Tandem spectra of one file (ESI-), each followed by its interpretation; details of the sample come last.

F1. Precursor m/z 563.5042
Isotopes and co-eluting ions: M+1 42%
>40%: 281.2484 [C18H33O2-].
Result: Ion formula C36H67O4-; adduct and structure open. A better scan would help confirm this. RT = 2.5 min Energy setting: 32.5.

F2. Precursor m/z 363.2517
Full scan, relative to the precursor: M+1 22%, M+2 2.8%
>40%: 281.2484 [C18H33O2- (C2H3NaO2 lost)]. 10-40%: 59.0123. <10%: 363.2526 [precursor].
Result: Tentative composition C20H36NaO4-. This ion alone may not settle the call. RT = 2.5 min Energy setting: 32.5.

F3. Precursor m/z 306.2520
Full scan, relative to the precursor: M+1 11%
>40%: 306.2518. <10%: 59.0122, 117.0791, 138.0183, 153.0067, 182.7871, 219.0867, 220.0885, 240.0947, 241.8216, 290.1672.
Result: Tentative composition C20H33O2-. What was isolated is the M+1 isotope of that ion. RT = 2.4 min Energy setting: 32.5.

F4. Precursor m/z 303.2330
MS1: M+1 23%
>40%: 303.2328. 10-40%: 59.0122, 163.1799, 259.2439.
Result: Ion formula C20H31O2-; adduct and structure open. A better scan would help confirm this. RT = 2.4 min Energy setting: 32.5.

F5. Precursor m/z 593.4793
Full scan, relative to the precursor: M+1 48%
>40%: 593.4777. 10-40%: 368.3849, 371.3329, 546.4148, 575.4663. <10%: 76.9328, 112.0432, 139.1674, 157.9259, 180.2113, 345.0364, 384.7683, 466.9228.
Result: Tentative composition C36H65O6-. RT = 2.4 min Energy setting: 32.5.

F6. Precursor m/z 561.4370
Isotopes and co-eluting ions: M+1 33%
>40%: 255.2329 [C16H31O2-]. <10%: 175.8716, 209.0375, 244.9774, 255.2593, 500.7360.
Result: Tentative composition C31H61O8-. RT = 2.4 min Energy setting: 32.5.

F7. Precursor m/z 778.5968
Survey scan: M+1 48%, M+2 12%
>40%: 255.2327 [C16H31O2-], 283.2641 [C18H35O2-]. 10-40%: 508.3407 [C25H51NO7P-]. <10%: 78.9576, 224.0686 [C7H15NO5P-], 242.0796.
Result: Tentatively the lipid PC O-33:0 (C41H84NO7P, [M+HCOO]-). RT = 2.4 min Energy setting: 32.5.

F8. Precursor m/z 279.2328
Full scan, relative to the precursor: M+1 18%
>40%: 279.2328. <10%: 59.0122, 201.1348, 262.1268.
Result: Tentative composition C18H31O2-. RT = 2.4 min Energy setting: 32.5.

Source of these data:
Species: Homo sapiens
Acquired on: Thermo Q Exactive Orbitrap
Clinical group: healthy control
Method: reversed-phase C18, negative mode
Material: whole blood
Extract: methanol
Sample: chromatography: Reversed phase; Phenomenex Kinetex C18 (30 x 2.1mm,1.7um); sample source: Whole blood
Title: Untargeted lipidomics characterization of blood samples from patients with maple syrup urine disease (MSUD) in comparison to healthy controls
